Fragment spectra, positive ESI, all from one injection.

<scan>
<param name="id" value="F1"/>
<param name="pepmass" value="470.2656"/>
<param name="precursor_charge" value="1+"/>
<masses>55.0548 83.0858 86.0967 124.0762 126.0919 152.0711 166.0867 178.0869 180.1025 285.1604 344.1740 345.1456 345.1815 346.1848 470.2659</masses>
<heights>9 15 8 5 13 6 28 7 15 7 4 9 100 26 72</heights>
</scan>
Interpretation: Candidate ion formulas, none certain: C26H36N3O5+ 0.53. Assuming C26H36N3O5+: assigned ions: 345.1815 C19H25N2O4+, 345.1456 C18H21N2O5+, 285.1604 C17H21N2O2+, 180.1025 C10H14NO2+, 178.0869 C10H12NO2+, 166.0867 C9H12NO2+, 152.0711 C8H10NO2+, 126.0919 C7H12NO+, 124.0762 C7H10NO+, 86.0967 C5H12N+, 83.0858 C6H11+, 55.0548 C4H7+. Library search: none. Retention 183 s.

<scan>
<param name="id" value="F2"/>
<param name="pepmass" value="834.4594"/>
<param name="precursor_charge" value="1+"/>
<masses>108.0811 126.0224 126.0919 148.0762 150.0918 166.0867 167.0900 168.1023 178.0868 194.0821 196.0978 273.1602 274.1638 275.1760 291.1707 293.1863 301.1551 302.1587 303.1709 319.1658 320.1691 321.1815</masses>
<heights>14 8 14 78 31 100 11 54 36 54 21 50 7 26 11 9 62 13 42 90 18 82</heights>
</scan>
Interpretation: Small ions: 150.0918 C9H12NO+, 126.0919 C7H12NO+, 108.0811 C7H10N+. No confident formula. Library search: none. Retention 183 s.

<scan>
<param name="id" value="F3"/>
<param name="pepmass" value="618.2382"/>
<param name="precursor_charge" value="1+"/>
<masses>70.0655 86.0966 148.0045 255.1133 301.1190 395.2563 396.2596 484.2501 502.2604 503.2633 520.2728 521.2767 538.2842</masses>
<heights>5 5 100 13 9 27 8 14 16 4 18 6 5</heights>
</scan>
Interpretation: Tentatively 3-Sulfocholyltaurine, CC(CCC(=O)NCCS(=O)(=O)O)C1CCC2C3C(O)CC4CC(OS(=O)(=O)O)CCC4(C)C3CC(O)C12C or a related isomer (C26H45NO10S2, [M+Na]+). Retention 181 s.
Peak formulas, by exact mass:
- 538.2842 C26H45NNaO7S+ (SO3 lost)
- 520.2728 C26H43NNaO6S+ (H2O4S lost)
- 484.2501 C25H40O7S+•
- 148.0045 C2H7NNaO3S+
- 86.0966 C5H12N+
- 70.0655 C4H8N+
Structure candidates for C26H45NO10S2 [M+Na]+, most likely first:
- 3-Sulfocholyltaurine, CC(CCC(=O)NCCS(=O)(=O)O)C1CCC2C3C(O)CC4CC(OS(=O)(=O)O)CCC4(C)C3CC(O)C12C, p=0.14
- CC(CCC(=O)NCCS(=O)(=O)O)C1CCC2C3C(OS(=O)(=O)O)CC4CC(O)CCC4(C)C3CC(O)C12C, p=0.09
- CC(CCC(=O)NCCS(=O)(=O)O)C1CCC2C3C(OS(=O)(=O)O)C(O)C4CC(O)CCC4(C)C3CCC12C, p=0.07
- none of these, p=0.70

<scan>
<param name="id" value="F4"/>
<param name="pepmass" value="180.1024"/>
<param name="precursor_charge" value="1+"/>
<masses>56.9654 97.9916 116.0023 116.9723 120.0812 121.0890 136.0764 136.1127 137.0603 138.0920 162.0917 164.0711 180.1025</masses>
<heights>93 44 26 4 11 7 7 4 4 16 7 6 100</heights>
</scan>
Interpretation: Ion formula probably C10H14NO2+. Possibly formed in the source. Some main peaks are unassigned, so the spectrum may be mixed. Retention 185 s.

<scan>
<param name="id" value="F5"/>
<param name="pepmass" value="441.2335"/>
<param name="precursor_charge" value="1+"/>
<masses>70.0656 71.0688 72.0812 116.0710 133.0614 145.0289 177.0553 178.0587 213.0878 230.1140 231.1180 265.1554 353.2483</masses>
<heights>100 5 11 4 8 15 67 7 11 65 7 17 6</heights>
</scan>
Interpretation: Ion C20H33N4O7+, likely [M+H]+ of C20H32N4O7; structure open. Retention 188 s.
Peak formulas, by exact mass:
- 265.1554 C14H21N2O3+
- 230.1140 C9H16N3O4+
- 213.0878 C9H13N2O4+
- 177.0553 C10H9O3+
- 145.0289 C9H5O2+
- 133.0614 C4H9N2O3+
- 116.0710 C5H10NO2+
- 72.0812 C4H10N+
- 70.0656 C4H8N+

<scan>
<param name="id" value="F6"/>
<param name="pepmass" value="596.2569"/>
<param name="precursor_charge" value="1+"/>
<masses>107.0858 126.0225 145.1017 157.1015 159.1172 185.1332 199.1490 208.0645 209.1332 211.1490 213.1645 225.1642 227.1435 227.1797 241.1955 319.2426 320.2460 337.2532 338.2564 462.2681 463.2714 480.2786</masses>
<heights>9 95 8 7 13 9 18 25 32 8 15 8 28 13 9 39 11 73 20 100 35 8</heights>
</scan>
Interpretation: Composition C26H46NO10S2+; not identified further. Retention 181 s.
Peak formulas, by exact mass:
- 337.2532 C24H33O+
- 319.2426 C24H31+
- 241.1955 C18H25+
- 227.1797 C17H23+
- 227.1435 C16H19O+
- 225.1642 C17H21+
- 213.1645 C16H21+
- 211.1490 C16H19+
- 209.1332 C16H17+
- 208.0645 C7H14NO4S+
- 199.1490 C15H19+
- 185.1332 C14H17+
- 159.1172 C12H15+
- 157.1015 C12H13+
- 145.1017 C11H13+
- 126.0225 C2H8NO3S+
- 107.0858 C8H11+

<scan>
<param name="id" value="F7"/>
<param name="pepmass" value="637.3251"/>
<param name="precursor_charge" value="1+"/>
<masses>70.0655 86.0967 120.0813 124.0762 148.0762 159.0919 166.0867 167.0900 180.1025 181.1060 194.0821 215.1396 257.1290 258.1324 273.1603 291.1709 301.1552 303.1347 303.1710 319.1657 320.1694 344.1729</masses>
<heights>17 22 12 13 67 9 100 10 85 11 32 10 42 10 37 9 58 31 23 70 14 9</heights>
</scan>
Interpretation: Ion formula probably C34H45N4O8+. This ion alone may not settle the call. Retention 177 s.
Peak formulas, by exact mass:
- 319.1657 C17H23N2O4+
- 303.1710 C17H23N2O3+
- 303.1347 C16H19N2O4+
- 301.1552 C17H21N2O3+
- 291.1709 C16H23N2O3+
- 273.1603 C16H21N2O2+
- 257.1290 C15H17N2O2+
- 215.1396 C10H19N2O3+
- 194.0821 C10H12NO3+
- 180.1025 C10H14NO2+
- 166.0867 C9H12NO2+
- 159.0919 C10H11N2+
- 148.0762 C9H10NO+
- 124.0762 C7H10NO+
- 120.0813 C8H10N+
- 86.0967 C5H12N+
- 70.0655 C4H8N+

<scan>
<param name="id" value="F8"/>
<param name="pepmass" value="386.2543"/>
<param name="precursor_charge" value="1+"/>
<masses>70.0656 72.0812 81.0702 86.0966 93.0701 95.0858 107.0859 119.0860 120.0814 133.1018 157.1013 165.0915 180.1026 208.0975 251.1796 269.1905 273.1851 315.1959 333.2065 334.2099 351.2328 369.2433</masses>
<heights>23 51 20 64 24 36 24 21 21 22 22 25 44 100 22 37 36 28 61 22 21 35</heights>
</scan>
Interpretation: Ion formula probably C20H36NO6+. Retention 181 s.
Peak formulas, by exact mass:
- 333.2065 C20H29O4+ (2 H2O + NH3 lost)
- 315.1959 C20H27O3+ (H9NO3 lost)
- 273.1851 C18H25O2+
- 269.1905 C19H25O+
- 251.1796 C19H23+
- 208.0975 C11H14NO3+
- 180.1026 C10H14NO2+
- 165.0915 C10H13O2+
- 157.1013 C12H13+
- 133.1018 C10H13+
- 119.0860 C9H11+
- 107.0859 C8H11+
- 95.0858 C7H11+
- 93.0701 C7H9+
- 81.0702 C6H9+

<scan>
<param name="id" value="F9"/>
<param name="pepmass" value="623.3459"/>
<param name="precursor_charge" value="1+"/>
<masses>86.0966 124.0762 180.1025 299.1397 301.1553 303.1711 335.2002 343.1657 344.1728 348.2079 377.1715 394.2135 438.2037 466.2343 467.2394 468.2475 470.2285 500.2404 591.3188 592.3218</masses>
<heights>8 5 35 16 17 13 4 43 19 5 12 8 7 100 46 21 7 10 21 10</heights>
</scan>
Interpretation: Ion formula probably C34H47N4O7+. Retention 189 s.
Peak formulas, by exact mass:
- 591.3188 C33H43N4O6+ (CH4O lost)
- 500.2404 C26H34N3O7+
- 470.2285 C25H32N3O6+
- 466.2343 C26H32N3O5+
- 438.2037 C24H28N3O5+
- 394.2135 C23H28N3O3+
- 377.1715 C19H25N2O6+
- 348.2079 C22H26N3O+
- 344.1728 C16H26NO7+
- 343.1657 C19H23N2O4+
- 303.1711 C17H23N2O3+
- 301.1553 C17H21N2O3+
- 299.1397 C17H19N2O3+
- 180.1025 C10H14NO2+
- 124.0762 C7H10NO+
- 86.0966 C5H12N+

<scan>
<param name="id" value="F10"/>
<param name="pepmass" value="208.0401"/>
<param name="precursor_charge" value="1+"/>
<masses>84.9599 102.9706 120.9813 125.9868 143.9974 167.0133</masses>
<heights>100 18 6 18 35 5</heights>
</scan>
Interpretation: Reads as calcium adduct ion (CaC7H10N3O2+). Retention 178 s.

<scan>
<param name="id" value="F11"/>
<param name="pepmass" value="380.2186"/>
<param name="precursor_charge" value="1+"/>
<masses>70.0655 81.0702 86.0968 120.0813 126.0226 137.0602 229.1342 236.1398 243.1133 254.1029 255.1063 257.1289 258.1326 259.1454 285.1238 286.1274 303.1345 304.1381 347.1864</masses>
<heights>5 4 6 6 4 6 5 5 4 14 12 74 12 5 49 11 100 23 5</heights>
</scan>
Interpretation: Ion formula probably C19H30N3O5+. Retention 179 s.
Peak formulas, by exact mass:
- 303.1345 C16H19N2O4+ (C3H11NO lost)
- 285.1238 C16H17N2O3+ (C3H13NO2 lost)
- 259.1454 C15H19N2O2+
- 254.1029 C12H16NO5+
- 236.1398 C12H18N3O2+
- 229.1342 C14H17N2O+
- 137.0602 C8H9O2+
- 120.0813 C8H10N+
- 86.0968 C5H12N+
- 81.0702 C6H9+
- 70.0655 C4H8N+

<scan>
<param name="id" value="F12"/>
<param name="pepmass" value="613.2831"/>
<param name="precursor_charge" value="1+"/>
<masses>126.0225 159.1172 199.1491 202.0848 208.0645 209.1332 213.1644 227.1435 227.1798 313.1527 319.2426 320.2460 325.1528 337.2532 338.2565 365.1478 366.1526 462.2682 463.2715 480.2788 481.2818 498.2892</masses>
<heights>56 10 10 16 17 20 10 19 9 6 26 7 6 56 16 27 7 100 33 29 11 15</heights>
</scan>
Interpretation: Composition C26H49N2O10S2+; not identified further. Retention 193 s.
Peak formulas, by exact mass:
- 227.1798 C17H23+
- 227.1435 C16H19O+
- 213.1644 C16H21+
- 208.0645 C7H14NO4S+
- 199.1491 C15H19+
- 159.1172 C12H15+
- 126.0225 C2H8NO3S+

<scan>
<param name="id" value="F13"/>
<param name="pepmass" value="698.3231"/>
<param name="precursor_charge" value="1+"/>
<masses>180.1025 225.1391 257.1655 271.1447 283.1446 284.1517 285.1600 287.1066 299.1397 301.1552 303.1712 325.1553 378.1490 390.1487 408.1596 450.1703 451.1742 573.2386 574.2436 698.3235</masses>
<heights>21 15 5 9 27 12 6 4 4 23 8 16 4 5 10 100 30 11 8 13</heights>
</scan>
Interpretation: Ion C35H48N5O8S+, likely [M+H]+ of C35H47N5O8S; structure open. Retention 187 s.
Peak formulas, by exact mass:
- 698.3235 C35H48N5O8S+ precursor
- 574.2436 C33H36NO8+
- 573.2386 C28H37N4O7S+
- 450.1703 C21H28N3O6S+
- 408.1596 C19H26N3O5S+
- 390.1487 C19H24N3O4S+
- 303.1712 C17H23N2O3+
- 284.1517 C15H18N5O+
- 257.1655 C16H21N2O+
- 180.1025 C10H14NO2+

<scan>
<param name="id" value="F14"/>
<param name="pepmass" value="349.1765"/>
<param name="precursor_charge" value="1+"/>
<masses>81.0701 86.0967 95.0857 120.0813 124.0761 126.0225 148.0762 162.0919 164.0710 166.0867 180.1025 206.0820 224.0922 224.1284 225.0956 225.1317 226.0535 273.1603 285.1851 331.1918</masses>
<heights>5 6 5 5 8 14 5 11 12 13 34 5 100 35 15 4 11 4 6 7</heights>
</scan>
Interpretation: Small ions: 124.0761 C7H10NO+, 120.0813 C8H10N+, 95.0857 C7H11+, 86.0967 C5H12N+. Candidate ion formulas, none certain: C18H25N2O5+ 0.20. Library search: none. Retention 186 s.

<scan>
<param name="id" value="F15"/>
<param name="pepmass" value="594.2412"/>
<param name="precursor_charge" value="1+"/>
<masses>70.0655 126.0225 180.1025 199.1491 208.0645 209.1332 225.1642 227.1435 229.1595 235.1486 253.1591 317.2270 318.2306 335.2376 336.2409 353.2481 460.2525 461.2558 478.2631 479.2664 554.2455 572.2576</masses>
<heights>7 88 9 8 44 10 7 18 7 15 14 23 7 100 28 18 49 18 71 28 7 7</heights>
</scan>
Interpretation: Ion C26H44NO10S2+, likely [M+H]+ of C26H43NO10S2; structure open. Retention 177 s.
Peak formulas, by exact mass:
- 353.2481 C24H33O2+
- 335.2376 C24H31O+
- 317.2270 C24H29+
- 253.1591 C18H21O+
- 235.1486 C18H19+
- 229.1595 C16H21O+
- 227.1435 C16H19O+
- 225.1642 C17H21+
- 209.1332 C16H17+
- 208.0645 C7H14NO4S+
- 199.1491 C15H19+
- 180.1025 C10H14NO2+
- 126.0225 C2H8NO3S+
- 70.0655 C4H8N+
Structure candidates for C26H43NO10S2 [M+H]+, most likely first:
- CC(CCC(=O)NCCS(=O)(=O)O)C1CCC2C3C(OS(=O)(=O)O)CC4CC(=O)CCC4(C)C3CC(O)C12C (in silico), p=0.10
- CC(CCC(=O)NCCS(=O)(=O)O)C1CCC2C3C(=O)CC4CC(OS(=O)(=O)O)CCC4(C)C3CC(O)C12C (in silico), p=0.04
- CC(CCC(=O)NCCS(=O)(=O)O)C1CCC2C3C(O)CC4CC(=O)CCC4(C)C3CC(OS(=O)(=O)O)C12C (in silico), p=0.03
- none of these, p=0.83

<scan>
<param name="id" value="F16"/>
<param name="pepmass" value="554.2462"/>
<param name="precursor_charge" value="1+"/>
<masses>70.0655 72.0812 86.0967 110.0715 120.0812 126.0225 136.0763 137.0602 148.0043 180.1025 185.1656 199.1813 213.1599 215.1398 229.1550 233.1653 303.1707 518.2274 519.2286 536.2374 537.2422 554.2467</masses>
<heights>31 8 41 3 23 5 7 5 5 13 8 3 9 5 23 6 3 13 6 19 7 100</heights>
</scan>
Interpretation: Neutral losses: H2O to 536.2374. Small ions: 136.0763 C8H10NO+, 120.0812 C8H10N+, 110.0715 C5H8N3+, 86.0967 C5H12N+, 72.0812 C4H10N+, 70.0655 C4H8N+. No confident formula. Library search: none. Retention 183 s.

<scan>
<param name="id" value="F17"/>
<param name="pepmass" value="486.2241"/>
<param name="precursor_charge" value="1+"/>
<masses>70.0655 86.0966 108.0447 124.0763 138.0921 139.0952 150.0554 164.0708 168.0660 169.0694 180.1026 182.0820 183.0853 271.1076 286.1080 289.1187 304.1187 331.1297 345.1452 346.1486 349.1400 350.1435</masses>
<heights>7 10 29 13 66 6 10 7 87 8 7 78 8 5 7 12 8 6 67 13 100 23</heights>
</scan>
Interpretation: Small ions: 168.0660 C8H10NO3+, 138.0921 C8H12NO+, 124.0763 C7H10NO+, 108.0447 C6H6NO+, 86.0966 C5H12N+, 70.0655 C4H8N+. Candidate ion formulas, none certain: C25H32N3O7+ 0.42. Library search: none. Retention 177 s.

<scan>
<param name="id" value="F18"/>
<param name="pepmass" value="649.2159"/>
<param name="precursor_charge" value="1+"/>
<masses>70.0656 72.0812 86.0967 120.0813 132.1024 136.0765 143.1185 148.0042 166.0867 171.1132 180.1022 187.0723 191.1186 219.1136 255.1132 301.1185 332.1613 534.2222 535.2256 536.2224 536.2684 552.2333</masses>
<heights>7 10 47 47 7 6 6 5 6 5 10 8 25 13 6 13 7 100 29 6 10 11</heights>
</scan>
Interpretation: Small ions: 171.1132 C8H15N2O2+, 143.1185 C7H15N2O+, 136.0765 C8H10NO+, 132.1024 C6H14NO2+, 120.0813 C8H10N+, 86.0967 C5H12N+, 72.0812 C4H10N+, 70.0656 C4H8N+. No confident formula. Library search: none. Retention 176 s.

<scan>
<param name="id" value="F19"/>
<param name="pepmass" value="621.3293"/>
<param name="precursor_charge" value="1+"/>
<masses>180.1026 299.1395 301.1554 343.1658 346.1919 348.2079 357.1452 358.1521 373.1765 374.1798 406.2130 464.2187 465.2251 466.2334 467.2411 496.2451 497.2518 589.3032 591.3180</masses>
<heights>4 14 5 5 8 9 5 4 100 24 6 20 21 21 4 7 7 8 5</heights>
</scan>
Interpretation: Ion formula probably C34H45N4O7+. Retention 191 s.
Peak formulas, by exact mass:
- 591.3180 C33H43N4O6+ (CH2O lost)
- 589.3032 C33H41N4O6+ (CH4O lost)
- 496.2451 C27H34N3O6+
- 466.2334 C26H32N3O5+
- 464.2187 C26H30N3O5+
- 406.2130 C24H28N3O3+
- 373.1765 C20H25N2O5+
- 357.1452 C19H21N2O5+
- 348.2079 C22H26N3O+
- 346.1919 C22H24N3O+
- 343.1658 C19H23N2O4+
- 301.1554 C17H21N2O3+
- 299.1395 C17H19N2O3+
- 180.1026 C10H14NO2+

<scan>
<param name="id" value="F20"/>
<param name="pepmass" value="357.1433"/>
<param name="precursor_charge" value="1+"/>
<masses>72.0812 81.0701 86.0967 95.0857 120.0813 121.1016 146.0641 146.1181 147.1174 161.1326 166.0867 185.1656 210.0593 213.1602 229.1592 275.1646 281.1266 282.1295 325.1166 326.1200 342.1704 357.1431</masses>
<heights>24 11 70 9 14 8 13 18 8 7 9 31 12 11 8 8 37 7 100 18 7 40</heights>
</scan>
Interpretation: Ion C17H22N2NaO5+, likely [M+Na]+ of C17H22N2O5; structure open. This ion alone may not settle the call. Retention 179 s.
Peak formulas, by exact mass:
- 357.1431 C17H22N2NaO5+ precursor
- 325.1166 C16H18N2NaO4+ (CH4O lost)
- 281.1266 C15H18N2NaO2+ (C2H4O3 lost)
- 229.1592 C16H21O+
- 166.0867 C9H12NO2+
- 161.1326 C12H17+
- 147.1174 C11H15+
- 146.1181 C7H16NO2+
- 121.1016 C9H13+
- 120.0813 C8H10N+
- 95.0857 C7H11+
- 86.0967 C5H12N+
- 81.0701 C6H9+
- 72.0812 C4H10N+

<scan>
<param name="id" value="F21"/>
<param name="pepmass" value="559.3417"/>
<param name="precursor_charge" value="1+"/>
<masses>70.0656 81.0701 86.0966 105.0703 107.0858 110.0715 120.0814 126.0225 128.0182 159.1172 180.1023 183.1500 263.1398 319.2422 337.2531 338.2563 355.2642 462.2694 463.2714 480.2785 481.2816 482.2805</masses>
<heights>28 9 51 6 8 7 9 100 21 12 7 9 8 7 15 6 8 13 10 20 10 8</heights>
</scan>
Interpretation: Ion formula probably C28H51N2O7S+. Retention 188 s.
Peak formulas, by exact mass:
- 480.2785 C26H42NO5S+ (C2H9NO2 lost)
- 462.2694 C26H40NO4S+ (C2H11NO3 lost)
- 337.2531 C16H37N2O3S+
- 319.2422 C16H35N2O2S+
- 263.1398 C14H19N2O3+
- 183.1500 C10H19N2O+
- 180.1023 C10H14NO2+
- 159.1172 C12H15+
- 126.0225 C2H8NO3S+
- 120.0814 C8H10N+
- 107.0858 C8H11+
- 105.0703 C8H9+
- 86.0966 C5H12N+
- 81.0701 C6H9+
- 70.0656 C4H8N+
Structure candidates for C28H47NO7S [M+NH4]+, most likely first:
- CC(CCC(=O)NCCS(=O)(=O)O)C1CCC2C3C(=O)CC4CC(OCCO)CCC4(C)C3CCC12C (in silico), p=0.11
- none of these, p=0.89

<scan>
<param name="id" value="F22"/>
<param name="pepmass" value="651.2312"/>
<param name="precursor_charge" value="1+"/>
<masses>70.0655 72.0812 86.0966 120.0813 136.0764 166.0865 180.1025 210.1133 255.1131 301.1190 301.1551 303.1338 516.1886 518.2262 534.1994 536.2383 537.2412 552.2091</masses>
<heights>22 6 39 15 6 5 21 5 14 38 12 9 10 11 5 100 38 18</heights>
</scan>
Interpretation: Small ions: 136.0764 C8H10NO+, 120.0813 C8H10N+, 86.0966 C5H12N+, 72.0812 C4H10N+, 70.0655 C4H8N+. No confident formula. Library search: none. Retention 183 s.

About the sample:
Source: Mus musculus
MS platform: Q-Exactive
Study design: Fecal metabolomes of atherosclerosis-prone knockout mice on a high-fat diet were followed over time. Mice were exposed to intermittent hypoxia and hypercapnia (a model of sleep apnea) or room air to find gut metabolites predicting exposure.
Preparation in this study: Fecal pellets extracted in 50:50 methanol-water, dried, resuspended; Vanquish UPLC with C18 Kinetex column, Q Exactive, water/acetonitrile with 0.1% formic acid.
Material: feces
Data set: assorted dataset
Keywords: hypoxia atherosclerosis sleep apnea
Accession: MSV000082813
